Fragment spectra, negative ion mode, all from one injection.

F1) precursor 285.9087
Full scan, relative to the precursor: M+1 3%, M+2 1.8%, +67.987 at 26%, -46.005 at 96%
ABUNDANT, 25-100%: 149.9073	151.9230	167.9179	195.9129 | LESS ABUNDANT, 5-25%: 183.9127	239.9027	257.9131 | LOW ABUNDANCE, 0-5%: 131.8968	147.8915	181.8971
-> Likely inorganic or metal-containing ion. Retention time: 818 s. CE 35.

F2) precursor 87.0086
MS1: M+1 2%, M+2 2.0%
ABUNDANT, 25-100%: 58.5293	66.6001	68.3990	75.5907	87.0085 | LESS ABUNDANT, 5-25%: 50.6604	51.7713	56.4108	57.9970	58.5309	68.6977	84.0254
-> The ion is C3H3O3-. May be an in-source fragment. Some main peaks are unassigned, so the spectrum may be mixed. Retention time: 815 s. CE 35.

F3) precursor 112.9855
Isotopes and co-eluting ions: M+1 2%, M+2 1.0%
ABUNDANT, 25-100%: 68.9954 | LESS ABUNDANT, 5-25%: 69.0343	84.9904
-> Likely Trifluoroacetic acid, O=C(O)C(F)(F)F (C2HF3O2, [M-H]-). Likely class: Carboxylic acids and derivatives. Retention time: 817 s. CE 35.
Peaks: 68.9954 = CF3- (loss of CO2); 84.9904 = CF3O- (loss of CO)
Structure candidates for C2HF3O2 [M-H]-, most likely first: Trifluoroacetic acid, O=C(O)C(F)(F)F (0.81); none of these (0.19)

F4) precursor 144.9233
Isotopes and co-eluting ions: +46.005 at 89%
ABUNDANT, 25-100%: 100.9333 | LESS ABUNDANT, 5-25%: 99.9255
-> Likely inorganic or metal-containing ion. Retention time: 818 s. CE 35.

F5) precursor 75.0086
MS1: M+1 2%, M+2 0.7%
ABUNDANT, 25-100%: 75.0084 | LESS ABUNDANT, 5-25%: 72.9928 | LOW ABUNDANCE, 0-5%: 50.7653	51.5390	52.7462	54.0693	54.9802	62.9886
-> Ion formula probably C2H3O3-. Retention time: 821 s. CE 35.

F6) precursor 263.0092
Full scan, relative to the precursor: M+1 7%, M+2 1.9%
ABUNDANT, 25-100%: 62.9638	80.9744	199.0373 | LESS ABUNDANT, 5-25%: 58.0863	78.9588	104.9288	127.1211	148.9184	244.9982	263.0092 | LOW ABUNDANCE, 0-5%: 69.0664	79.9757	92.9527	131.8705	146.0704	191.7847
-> Ion formula probably C5H13O8P2-. Retention time: 816 s. CE 35.
Peaks: 78.9588 = O3P-; 80.9744 = H2O3P-; 244.9982 = C5H11O7P2- (loss of H2O); 263.0092 = precursor

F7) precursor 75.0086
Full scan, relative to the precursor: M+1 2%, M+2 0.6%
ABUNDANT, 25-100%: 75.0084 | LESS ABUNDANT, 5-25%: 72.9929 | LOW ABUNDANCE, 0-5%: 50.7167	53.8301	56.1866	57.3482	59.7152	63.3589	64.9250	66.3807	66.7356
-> The ion is C2H3O3-. A better scan would help confirm this. Retention time: 815 s. CE 35.

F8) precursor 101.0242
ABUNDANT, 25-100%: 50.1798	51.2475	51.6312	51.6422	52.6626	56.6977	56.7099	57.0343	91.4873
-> The ion is C4H5O3-. A better scan would help confirm this. Some main peaks are unassigned, so the spectrum may be mixed. The spectrum may be mixed. Retention time: 820 s. CE 35.

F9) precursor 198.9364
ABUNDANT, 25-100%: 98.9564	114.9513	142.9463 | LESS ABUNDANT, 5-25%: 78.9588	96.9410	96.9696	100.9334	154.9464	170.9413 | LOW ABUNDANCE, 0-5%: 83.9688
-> Likely inorganic or metal-containing ion. Retention time: 821 s. CE 35.

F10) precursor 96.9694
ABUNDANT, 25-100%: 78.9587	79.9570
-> Likely inorganic or metal-containing ion. The spectrum may be mixed. Retention time: 816 s. CE 35.

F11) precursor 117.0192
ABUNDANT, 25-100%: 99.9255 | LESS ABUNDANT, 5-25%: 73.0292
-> The ion is C4H5O4-. Some main peaks are unassigned, so the spectrum may be mixed. The spectrum may be mixed. Retention time: 822 s. CE 35.

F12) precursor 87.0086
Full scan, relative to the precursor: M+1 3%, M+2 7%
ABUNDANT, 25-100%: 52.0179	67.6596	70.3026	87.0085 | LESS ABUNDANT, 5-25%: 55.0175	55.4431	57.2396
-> The ion is C3H3O3-. May be an in-source fragment. Some main peaks are unassigned, so the spectrum may be mixed. Retention time: 821 s. CE 35.

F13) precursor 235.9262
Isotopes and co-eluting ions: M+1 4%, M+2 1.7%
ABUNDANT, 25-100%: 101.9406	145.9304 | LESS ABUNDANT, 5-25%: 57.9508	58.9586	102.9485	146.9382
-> Likely inorganic or metal-containing ion. Retention time: 817 s. CE 35.

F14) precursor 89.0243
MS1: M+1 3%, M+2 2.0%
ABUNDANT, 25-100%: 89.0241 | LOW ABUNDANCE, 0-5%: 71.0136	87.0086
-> Likely formula C3H6O3 ([M-H]-, ion C3H5O3-). Retention time: 820 s. CE 35.
Peaks: 71.0136 = C3H3O2- (loss of H2O); 89.0241 = precursor
Structure candidates for C3H6O3 [M-H]-, most likely first: Lactic acid, CC(O)C(=O)O (0.36); Dihydroxyacetone, O=C(CO)CO (0.08); none of these (0.56)

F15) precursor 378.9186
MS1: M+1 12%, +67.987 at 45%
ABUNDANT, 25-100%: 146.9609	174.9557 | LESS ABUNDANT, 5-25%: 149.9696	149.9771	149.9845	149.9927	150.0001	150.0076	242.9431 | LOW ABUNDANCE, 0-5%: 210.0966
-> Likely inorganic or metal-containing ion. Retention time: 816 s. CE 35.

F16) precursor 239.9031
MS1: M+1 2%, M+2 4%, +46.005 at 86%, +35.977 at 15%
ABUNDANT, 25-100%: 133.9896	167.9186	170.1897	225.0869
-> Likely inorganic or metal-containing ion. A better scan would help confirm this. Retention time: 823 s. CE 35.

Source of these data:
Organism: Homo sapiens
Acquired on: Thermo Fusion Tribrid Orbitrap
Treatment: before FMT-AID
Clinical group: ulcerative colitis
Material: colon biopsy
This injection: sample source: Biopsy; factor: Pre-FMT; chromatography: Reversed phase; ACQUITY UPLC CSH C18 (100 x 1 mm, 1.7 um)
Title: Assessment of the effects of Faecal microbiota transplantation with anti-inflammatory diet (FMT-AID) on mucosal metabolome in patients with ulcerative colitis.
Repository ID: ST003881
